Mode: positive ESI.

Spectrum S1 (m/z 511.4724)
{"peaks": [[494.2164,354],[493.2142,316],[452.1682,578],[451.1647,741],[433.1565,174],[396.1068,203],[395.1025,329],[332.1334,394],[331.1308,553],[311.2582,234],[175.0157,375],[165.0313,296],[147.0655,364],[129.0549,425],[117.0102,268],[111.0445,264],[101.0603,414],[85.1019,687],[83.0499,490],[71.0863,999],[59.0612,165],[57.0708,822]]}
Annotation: The ion is C32H63O4+. Much of the strong signal is not assigned to this ion. Retention 2.4 min.

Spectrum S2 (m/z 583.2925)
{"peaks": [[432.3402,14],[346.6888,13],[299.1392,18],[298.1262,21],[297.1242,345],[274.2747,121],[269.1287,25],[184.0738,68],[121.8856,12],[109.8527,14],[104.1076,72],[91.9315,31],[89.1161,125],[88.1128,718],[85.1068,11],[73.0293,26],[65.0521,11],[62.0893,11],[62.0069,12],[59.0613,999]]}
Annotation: Low-mass fragments fit 104.1076 C5H14NO+, 88.1128 C5H14N+, 59.0613 C2H7N2+. Retention 2.4 min.

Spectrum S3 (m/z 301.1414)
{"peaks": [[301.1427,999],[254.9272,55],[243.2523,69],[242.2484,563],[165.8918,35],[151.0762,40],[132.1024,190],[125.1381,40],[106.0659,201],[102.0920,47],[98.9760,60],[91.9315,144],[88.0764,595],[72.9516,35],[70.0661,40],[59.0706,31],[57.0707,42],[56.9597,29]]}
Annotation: Low-mass fragments fit 106.0659 C7H8N+, 88.0764 C4H10NO+, 70.0661 C4H8N+, 57.0707 C4H9+. Retention 2.4 min.

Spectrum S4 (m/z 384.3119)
{"peaks": [[384.3071,999,"C20H43NNaO4+ (precursor)"],[264.1212,14],[175.1328,20,"C9H19O3+"],[168.8190,12],[163.1321,15],[156.0191,11],[119.0697,13,"C5H11O3+"],[119.0489,14],[107.0860,14,"C8H11+"],[103.0760,328,"C5H11O2+"],[91.9308,52],[89.0603,14],[88.1127,170,"C5H14N+"],[87.0446,50,"C4H7O2+"],[81.0706,30,"C6H9+"],[59.0611,79],[59.0498,69,"C3H7O+"]]}
Annotation: Ion formula probably C20H43NNaO4+. Another ion of the same compound would help confirm this. Confidence 0.52. Retention 2.4 min.

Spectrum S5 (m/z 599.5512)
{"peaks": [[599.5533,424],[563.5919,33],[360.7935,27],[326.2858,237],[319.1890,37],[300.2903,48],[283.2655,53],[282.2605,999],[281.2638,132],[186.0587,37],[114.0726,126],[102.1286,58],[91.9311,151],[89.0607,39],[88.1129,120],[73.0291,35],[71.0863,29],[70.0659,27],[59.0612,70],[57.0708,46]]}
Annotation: Low-mass fragments fit 102.1286 C6H16N+, 88.1129 C5H14N+, 59.0612 C2H7N2+. Retention 2.4 min.

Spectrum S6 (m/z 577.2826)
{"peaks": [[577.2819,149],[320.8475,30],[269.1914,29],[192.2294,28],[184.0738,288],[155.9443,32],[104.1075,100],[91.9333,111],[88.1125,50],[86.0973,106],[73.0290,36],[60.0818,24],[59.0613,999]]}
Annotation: Low-mass fragments fit 104.1075 C5H14NO+, 88.1125 C5H14N+, 86.0973 C5H12N+, 59.0613 C2H7N2+. Retention 2.4 min.

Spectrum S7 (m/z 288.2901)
{"peaks": [[288.2899,999,"C17H38NO2+ (precursor)"],[270.2791,20,"C17H36NO+ loss of H2O"],[247.0122,12],[229.0036,16],[227.2559,16],[226.2532,298,"C15H32N+ loss of C2H6O2"],[144.8875,10],[113.0600,66],[106.0868,102,"C4H12NO2+"],[102.0918,43,"C5H12NO+"],[91.9345,21],[88.0763,63,"C4H10NO+"],[84.9598,10],[72.0817,86,"C4H10N+"],[71.0863,13,"C5H11+"],[59.0612,10],[58.0660,86,"C3H8N+"],[57.0707,40,"C4H9+"]]}
Annotation: C17H38NO2+; most likely C17H37NO2 as [M+H]+. No structure assigned. Confidence 0.74. Retention 2.4 min.

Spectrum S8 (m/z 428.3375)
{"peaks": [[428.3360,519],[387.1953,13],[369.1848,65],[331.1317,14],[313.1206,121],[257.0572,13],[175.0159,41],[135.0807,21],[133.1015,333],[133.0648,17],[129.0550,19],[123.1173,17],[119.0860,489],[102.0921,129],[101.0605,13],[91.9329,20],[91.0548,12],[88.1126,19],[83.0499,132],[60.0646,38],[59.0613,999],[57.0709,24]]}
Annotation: Ion formula probably C22H47NNaO5+. Another ion of the same compound would help confirm this. Retention 2.4 min.

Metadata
Source: Homo sapiens
Acquired on: Q-Exactive
Preparation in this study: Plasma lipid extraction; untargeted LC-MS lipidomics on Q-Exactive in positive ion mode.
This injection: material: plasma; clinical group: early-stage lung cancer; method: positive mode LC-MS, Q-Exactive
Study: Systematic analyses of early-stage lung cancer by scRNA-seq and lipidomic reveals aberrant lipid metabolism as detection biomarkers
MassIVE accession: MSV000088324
